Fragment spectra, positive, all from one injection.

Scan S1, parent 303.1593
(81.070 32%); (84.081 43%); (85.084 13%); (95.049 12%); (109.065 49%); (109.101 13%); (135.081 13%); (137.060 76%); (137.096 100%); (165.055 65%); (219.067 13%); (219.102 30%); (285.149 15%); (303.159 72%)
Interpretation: Neutral losses: H2O to 285.149. Low-mass fragments fit 137.096 C9H13O+, 137.060 C8H9O2+, 135.081 C9H11O+, 109.101 C8H13+, 109.065 C7H9O+, 95.049 C6H7O+, 84.081 C5H10N+, 81.070 C6H9+. Possible markers: 84.081 (lysine or pipecolate immonium). Retention 9.1 min.

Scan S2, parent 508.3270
(86.097 4%); (104.107 100%) (C5H14NO+); (132.102 19%) (C6H14NO2+); (508.327 53%) (C28H46NO7+ (precursor))
Interpretation: Likely CCC=CCC=CCC=CCC=CCC=CCC(=O)OCC(O)COC(OCC[N+](C)(C)C)C(=O)[O-] or a close isomer (C28H45NO7, [M+H]+). Estimated probability 0.71. Retention 9.2 min.
Structure candidates for C28H45NO7 [M+H]+, most likely first: CCC=CCC=CCC=CCC=CCC=CCC(=O)OCC(O)COC(OCC[N+](C)(C)C)C(=O)[O-] 0.71; not listed 0.29

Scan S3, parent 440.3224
(89.060 27%) (C4H9O2+); (93.070 25%) (C7H9+); (95.086 24%) (C7H11+); (97.065 25%) (C6H9O+); (101.060 45%) (C5H9O2+); (107.086 25%) (C8H11+); (133.086 27%); (135.117 44%) (C10H15+); (145.086 62%) (C7H13O3+); (153.128 82%) (C10H17O+); (155.107 31%) (C9H15O2+); (185.154 100%) (C11H21O2+); (197.154 27%) (C12H21O2+); (239.148 24%) (C10H23O6+)
Interpretation: Best ion formula, uncertain: C21H46NO8+. The call may need more than this one scan. Estimated probability 0.72. Retention 9.3 min.

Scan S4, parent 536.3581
(86.097 4%) (C5H12N+); (104.107 100%) (C5H14NO+); (132.102 20%) (C6H14NO2+); (536.359 64%) (C30H50NO7+ (precursor))
Interpretation: Likely LDGCC 20:5, CCC=CCC=CCC=CCC=CCC=CCCCC(=O)OCC(O)COC(OCC[N+](C)(C)C)C(=O)[O-] or a close isomer (C30H49NO7, [M+H]+). A better scan would help confirm this. Estimated probability 0.77. Retention 9.6 min.
Structure candidates for C30H49NO7 [M+H]+, most likely first: LDGCC 20:5, CCC=CCC=CCC=CCC=CCC=CCCCC(=O)OCC(O)COC(OCC[N+](C)(C)C)C(=O)[O-] 0.23; not listed 0.77

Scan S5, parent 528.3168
(91.054 32%) (C7H7+); (93.070 34%) (C7H9+); (105.070 41%) (C8H9+); (119.086 46%) (C9H11+); (121.101 33%) (C9H13+); (131.086 54%) (C10H11+); (133.101 47%); (145.101 50%) (C11H13+); (159.117 45%) (C12H15+); (173.133 57%) (C13H17+); (215.180 100%) (C16H23+); (229.195 45%) (C17H25+); (239.180 62%) (C18H23+); (257.190 50%) (C18H25O+)
Interpretation: Best ion formula, uncertain: C27H46NO9+. Estimated probability 0.60. Retention 9.6 min.

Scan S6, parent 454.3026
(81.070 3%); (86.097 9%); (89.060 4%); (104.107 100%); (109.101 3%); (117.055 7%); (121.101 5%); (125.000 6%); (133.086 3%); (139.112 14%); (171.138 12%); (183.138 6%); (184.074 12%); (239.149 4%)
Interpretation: Low-mass fragments fit 171.138 C10H19O2+, 139.112 C9H15O+, 121.101 C9H13+, 117.055 C5H9O3+, 104.107 C5H14NO+, 86.097 C5H12N+. Possible markers: 104.107 (choline). Retention 9.6 min.

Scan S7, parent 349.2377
(81.070 4%) (C6H9+); (93.070 5%) (C7H9+); (95.086 17%) (C7H11+); (97.065 24%) (C6H9O+); (105.070 4%) (C8H9+); (107.086 5%) (C8H11+); (113.096 45%) (C7H13O+); (119.086 7%) (C9H11+); (121.101 4%) (C9H13+); (131.086 5%) (C10H11+); (133.101 5%); (145.101 5%) (C11H13+); (147.081 5%) (C10H11O+); (155.107 100%) (C9H15O2+ loss of C12H18O2)
Interpretation: Ion C21H33O4+, likely [M+H]+ of C21H32O4; structure open. Estimated probability 0.87. Retention 9.8 min.

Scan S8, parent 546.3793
(81.070 15%) (C6H9+); (83.086 6%) (C6H11+); (85.101 9%) (C6H13+); (95.086 24%) (C7H11+); (97.101 7%) (C7H13+); (105.070 4%) (C8H9+); (109.101 14%) (C8H13+); (111.117 6%) (C8H15+); (123.117 8%) (C9H15+); (211.206 23%) (C14H27O+); (229.217 7%) (C14H29O2+); (285.243 100%) (C17H33O3+); (303.254 8%) (C17H35O4+); (546.380 47%) (C32H52NO6+ (precursor))
Interpretation: The ion is C32H52NO6+. A better scan would help confirm this. Estimated probability 0.95. Retention 9.8 min.

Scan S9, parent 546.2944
(81.070 9%) (C6H9+); (83.086 4%); (85.101 8%) (C6H13+); (95.086 17%) (C7H11+); (97.101 6%) (C7H13+); (109.101 10%) (C8H13+); (111.117 5%) (C8H15+); (123.117 7%) (C9H15+); (137.133 4%) (C10H17+); (211.206 22%) (C14H27O+); (229.216 6%) (C14H29O2+); (236.149 2%); (285.243 100%) (C17H33O3+); (303.253 12%) (C17H35O4+)
Interpretation: Tentatively the lipid SQMG 14:0 (C23H44O11S, [M+NH4]+). Estimated probability 0.67. Retention 10.0 min.

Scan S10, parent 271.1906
(85.065 71%) (C5H9O+ loss of C10H18O3); (95.049 24%) (C6H7O+ loss of C9H20O3); (95.086 41%) (C7H11+ loss of C8H16O4); (99.044 60%) (C5H7O2+ loss of C10H20O2); (109.065 46%) (C7H9O+ loss of C8H18O3); (109.101 35%) (C8H13+ loss of C7H14O4); (119.086 24%) (C9H11+ loss of C6H16O4); (137.096 45%) (C9H13O+ loss of C6H14O3); (155.107 61%) (C9H15O2+ loss of C6H12O2); (179.143 30%) (C12H19O+ loss of C3H8O3); (211.148 32%); (211.169 28%) (C13H23O2+ loss of C2H4O2); (221.154 24%) (C14H21O2+ loss of CH6O2); (239.164 100%) (C14H23O3+ loss of CH4O)
Interpretation: Ion C15H27O4+, likely [M+H]+ of C15H26O4; structure open. Estimated probability 0.73. Retention 10.0 min.

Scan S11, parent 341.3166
(81.070 29%) (C6H9+); (93.070 23%) (C7H9+); (95.086 31%) (C7H11+); (107.086 24%) (C8H11+); (109.101 25%) (C8H13+); (119.086 18%) (C9H11+); (121.101 28%) (C9H13+); (133.101 19%); (135.117 22%) (C10H15+); (153.127 23%) (C10H17O+ loss of C10H24N2O); (261.222 24%); (279.232 100%); (296.259 97%) (C18H34NO2+ loss of C2H7N); (309.149 15%)
Interpretation: Ion C20H41N2O2+, likely [M+H]+ of C20H40N2O2; structure open. A better scan would help confirm this. Estimated probability 0.86. Retention 10.2 min.

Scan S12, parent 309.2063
(93.070 24%) (C7H9+); (97.065 28%) (C6H9O+); (105.070 37%) (C8H9+); (117.070 37%) (C9H9+ loss of C9H20O4); (119.086 30%) (C9H11+ loss of C9H18O4); (129.070 26%) (C10H9+ loss of C8H20O4); (131.086 28%) (C10H11+ loss of C8H18O4); (143.086 29%) (C11H11+ loss of C7H18O4); (169.101 27%) (C13H13+ loss of C5H16O4); (171.117 100%); (185.133 54%); (195.117 26%) (C15H15+ loss of C3H14O4); (213.128 27%) (C15H17O+ loss of C3H12O3); (245.154 26%) (C16H21O2+ loss of C2H8O2)
Interpretation: Ion C18H29O4+, likely [M+H]+ of C18H28O4; structure open. Estimated probability 0.73. Retention 10.2 min.

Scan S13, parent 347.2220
(81.070 25%) (C6H9+); (93.070 24%) (C7H9+); (107.086 27%) (C8H11+); (113.060 45%) (C6H9O2+); (119.086 24%) (C9H11+); (131.086 24%) (C10H11+); (145.101 29%) (C11H13+); (169.101 35%) (C13H13+ loss of C8H18O4); (224.116 36%); (266.126 100%); (297.185 24%) (C20H25O2+ loss of CH6O2); (298.152 58%); (315.196 37%) (C20H27O3+ loss of CH4O); (347.221 36%) (C21H31O4+ (precursor))
Interpretation: The ion is C21H31O4+. Estimated probability 1.00. Retention 10.2 min.

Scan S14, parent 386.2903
(121.101 20%) (C9H13+); (139.112 25%) (C9H15O+); (142.159 25%); (143.107 21%) (C8H15O2+); (170.154 24%) (C10H20NO+); (172.170 28%) (C10H22NO+); (203.143 13%) (C14H19O+ loss of C7H21NO4); (212.165 88%) (C12H22NO2+ loss of C9H18O3); (217.143 44%) (C11H21O4+ loss of C10H19NO); (239.164 37%) (C14H23O3+ loss of C7H17NO2); (271.191 32%) (C15H27O4+ loss of C6H13NO); (277.180 59%); (313.322 100%); (341.317 44%)
Interpretation: Best ion formula, uncertain: C21H40NO5+. A better scan would help confirm this. Estimated probability 0.80. Retention 10.5 min.

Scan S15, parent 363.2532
(79.055 22%) (C6H7+); (81.070 31%) (C6H9+); (87.081 40%) (C5H11O+); (91.054 25%) (C7H7+); (93.070 42%) (C7H9+); (95.086 31%) (C7H11+); (107.049 20%) (C7H7O+); (107.086 26%) (C8H11+); (119.086 25%) (C9H11+); (121.101 20%) (C9H13+); (127.076 34%) (C7H11O2+); (133.101 26%); (135.081 33%) (C9H11O+); (331.263 100%)
Interpretation: Ion C22H35O4+, likely [M+H]+ of C22H34O4; structure open. Estimated probability 0.85. Retention 10.6 min.

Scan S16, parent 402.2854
(81.070 23%) (C6H9+); (95.086 20%) (C7H11+); (141.091 19%) (C8H13O2+); (143.107 25%) (C8H15O2+); (147.117 26%) (C11H15+); (149.133 31%) (C11H17+); (165.128 27%) (C11H17O+); (167.143 20%) (C11H19O+); (183.138 42%) (C11H19O2+); (201.149 22%) (C11H21O3+); (215.165 68%) (C12H23O3+ loss of C9H17NO3); (245.175 100%) (C13H25O4+ loss of C8H15NO2); (265.180 18%); (285.206 46%) (C16H29O4+ loss of C5H11NO2)
Interpretation: Ion C21H40NO6+, likely [M+NH4]+ of C21H36O6; structure open. Estimated probability 0.84. Retention 10.7 min.

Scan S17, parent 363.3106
(79.055 23%) (C6H7+); (81.070 29%) (C6H9+); (89.060 100%); (93.070 39%) (C7H9+); (107.086 30%) (C8H11+); (119.086 17%) (C9H11+); (133.086 28%); (133.101 25%); (135.081 18%) (C9H11O+); (145.101 19%) (C11H13+); (149.133 19%) (C11H17+); (151.076 28%); (187.112 16%); (195.123 29%) (C8H19O5+ loss of C12H24)
Interpretation: [M+H]+ of C20H42O5; a weak lead is 3,6,9,12-Tetraoxatetracosan-1-ol, CCCCCCCCCCCCOCCOCCOCCOCCO or something close to it. Estimated probability 0.55. Retention 10.7 min.
Structure candidates for C20H42O5 [M+H]+, most likely first: 3,6,9,12-Tetraoxatetracosan-1-ol, CCCCCCCCCCCCOCCOCCOCCOCCO 0.10; not listed 0.90

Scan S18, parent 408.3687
(85.101 17%) (C6H13+); (89.060 52%); (107.086 21%) (C8H11+); (109.065 72%) (C7H9O+); (109.101 15%) (C8H13+); (119.086 15%) (C9H11+); (121.101 16%) (C9H13+); (131.086 16%) (C10H11+); (133.086 36%); (133.101 45%); (135.081 15%) (C9H11O+); (163.097 20%) (C7H15O4+); (195.123 100%) (C8H19O5+); (241.217 30%)
Interpretation: Ion C22H50NO5+, likely [M+NH4]+ of C22H46O5; structure open. A better scan would help confirm this. Estimated probability 0.84. Retention 10.7 min.
Structure candidates for C22H46O5 [M+NH4]+, most likely first: 2-[2-[2-(2-tetradecoxyethoxy)ethoxy]ethoxy]ethanol, CCCCCCCCCCCCCCOCCOCCOCCOCCO 0.27; not listed 0.73

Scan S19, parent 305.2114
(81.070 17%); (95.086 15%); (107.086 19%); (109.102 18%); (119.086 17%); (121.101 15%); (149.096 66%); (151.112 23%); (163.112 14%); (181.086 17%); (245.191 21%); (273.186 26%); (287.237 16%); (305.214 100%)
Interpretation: Neutral losses: CH4O to 273.186, C2H4O2 to 245.191. Ranked ion formulas (unconfirmed): C19H29O3+ (score 0.89, explains 95%). Under C19H29O3+: peaks explained: 273.186 C18H25O2+, 245.191 C17H25O+, 181.086 C10H13O3+, 163.112 C11H15O+, 151.112 C10H15O+, 149.096 C10H13O+, 121.101 C9H13+, 119.086 C9H11+, 109.102 C8H13+, 107.086 C8H11+, 95.086 C7H11+, 81.070 C6H9+. Retention 10.7 min.

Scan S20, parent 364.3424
(81.070 42%) (C6H9+); (85.101 95%) (C6H13+); (89.060 100%); (95.086 42%) (C7H11+); (103.076 54%) (C5H11O2+); (107.086 46%) (C8H11+); (109.101 40%) (C8H13+); (125.096 50%) (C8H13O+); (133.101 61%); (139.112 48%) (C9H15O+); (151.096 63%) (C6H15O4+); (157.123 73%) (C9H17O2+); (171.138 45%) (C10H19O2+ loss of C10H27NO2); (243.233 72%)
Interpretation: Ion C20H46NO4+, likely [M+NH4]+ of C20H42O4; structure open. A better scan would help confirm this. Estimated probability 0.70. Retention 10.8 min.

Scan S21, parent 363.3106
(81.070 14%) (C6H9+); (85.101 13%) (C6H13+); (89.060 100%); (95.085 11%) (C7H11+); (107.086 16%) (C8H11+); (109.101 16%) (C8H13+); (119.086 12%) (C9H11+); (121.102 11%) (C9H13+); (133.086 34%); (133.101 15%); (195.122 22%) (C8H19O5+ loss of C12H24); (221.133 11%); (251.047 47%); (348.054 11%)
Interpretation: Likely 3,6,9,12-Tetraoxatetracosan-1-ol, CCCCCCCCCCCCOCCOCCOCCOCCO or a close isomer (C20H42O5, [M+H]+). Class: Organooxygen compounds. Estimated probability 0.73. Retention 10.8 min.
Structure candidates for C20H42O5 [M+H]+, most likely first: 3,6,9,12-Tetraoxatetracosan-1-ol, CCCCCCCCCCCCOCCOCCOCCOCCO 0.21; not listed 0.79

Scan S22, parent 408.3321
(85.101 3%); (87.044 6%) (C4H7O2+); (89.060 7%); (103.039 4%) (C4H7O3+); (103.075 3%); (117.055 100%) (C5H9O3+); (133.086 4%); (135.065 3%); (161.081 2%); (163.097 10%) (C7H15O4+); (179.092 2%); (191.091 4%) (C8H15O5+); (195.123 3%); (223.118 51%) (C9H19O6+ loss of C12H27N)
Interpretation: Likely methyl 2-[2-[2-(2-dodecoxyethoxy)ethoxy]ethoxy]acetate, CCCCCCCCCCCCOCCOCCOCCOCC(=O)OC or a close isomer (C21H42O6, [M+NH4]+). Class: Carboxylic acids and derivatives. Estimated probability 0.72. Retention 10.9 min.
Structure candidates for C21H42O6 [M+NH4]+, most likely first: methyl 2-[2-[2-(2-dodecoxyethoxy)ethoxy]ethoxy]acetate, CCCCCCCCCCCCOCCOCCOCCOCC(=O)OC 0.72; not listed 0.28

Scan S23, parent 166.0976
(83.024 3%); (84.028 2%); (124.087 100%) (C6H10N3+ loss of C2H2O); (125.082 68%); (149.082 11%); (166.098 24%) (C8H12N3O+ (precursor))
Interpretation: Ion C8H12N3O+, likely [M+H]+ of C8H11N3O; structure open. Estimated probability 0.87. Retention 12.7 min.
Structure candidates for C8H11N3O [M+H]+, most likely first: N-(2,5-dimethylpyrimidin-4-yl)acetamide, CC(=O)Nc1nc(C)ncc1C (in silico) 0.09; CC(=O)Nc1cnc(C)nc1C (in silico) 0.04; CC(=O)Nc1nc(C)cnc1C (in silico) 0.04; not listed 0.83

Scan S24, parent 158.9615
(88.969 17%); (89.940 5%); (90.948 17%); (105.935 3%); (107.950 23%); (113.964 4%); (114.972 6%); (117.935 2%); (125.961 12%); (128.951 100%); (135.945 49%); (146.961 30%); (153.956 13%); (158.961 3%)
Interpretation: Reads as inorganic or metal-containing ion. Estimated probability 0.80. Retention 13.3 min.

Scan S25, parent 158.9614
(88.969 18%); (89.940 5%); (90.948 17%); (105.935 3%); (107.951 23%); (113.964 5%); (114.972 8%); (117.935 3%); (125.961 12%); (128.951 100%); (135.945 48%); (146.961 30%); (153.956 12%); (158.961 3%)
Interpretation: Reads as inorganic or metal-containing ion. Estimated probability 0.80. Retention 13.4 min.

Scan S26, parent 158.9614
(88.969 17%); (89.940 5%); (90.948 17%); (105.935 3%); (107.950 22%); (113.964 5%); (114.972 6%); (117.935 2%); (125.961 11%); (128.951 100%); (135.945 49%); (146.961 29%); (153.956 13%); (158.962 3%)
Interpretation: Reads as inorganic or metal-containing ion. Estimated probability 0.80. Retention 13.5 min.

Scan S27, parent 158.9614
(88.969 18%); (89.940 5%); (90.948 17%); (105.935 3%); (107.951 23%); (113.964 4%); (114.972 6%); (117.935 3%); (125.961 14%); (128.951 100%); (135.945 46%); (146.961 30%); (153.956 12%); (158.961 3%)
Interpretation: Reads as inorganic or metal-containing ion. Estimated probability 0.80. Retention 13.6 min.

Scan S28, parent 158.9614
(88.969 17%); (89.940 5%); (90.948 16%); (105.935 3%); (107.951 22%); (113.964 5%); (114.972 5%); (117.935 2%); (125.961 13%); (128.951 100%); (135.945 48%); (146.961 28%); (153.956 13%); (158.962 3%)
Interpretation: Reads as inorganic or metal-containing ion. Estimated probability 0.80. Retention 13.7 min.

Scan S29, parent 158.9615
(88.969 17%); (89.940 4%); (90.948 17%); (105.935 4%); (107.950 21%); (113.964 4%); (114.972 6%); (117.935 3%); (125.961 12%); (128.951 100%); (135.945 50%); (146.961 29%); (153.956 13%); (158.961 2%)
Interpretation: Reads as inorganic or metal-containing ion. Estimated probability 0.80. Retention 13.8 min.

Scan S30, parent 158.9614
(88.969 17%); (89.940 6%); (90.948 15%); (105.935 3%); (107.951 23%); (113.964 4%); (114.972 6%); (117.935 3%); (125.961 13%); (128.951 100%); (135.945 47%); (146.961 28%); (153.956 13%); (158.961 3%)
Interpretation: Reads as inorganic or metal-containing ion. Estimated probability 0.80. Retention 13.9 min.

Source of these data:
Source given for the study: Ocean Environmental Samples
Instrument: Q Exactive
Study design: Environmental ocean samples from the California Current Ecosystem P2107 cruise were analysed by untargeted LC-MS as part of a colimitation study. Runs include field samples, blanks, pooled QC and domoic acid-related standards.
Method: Q Exactive
Title: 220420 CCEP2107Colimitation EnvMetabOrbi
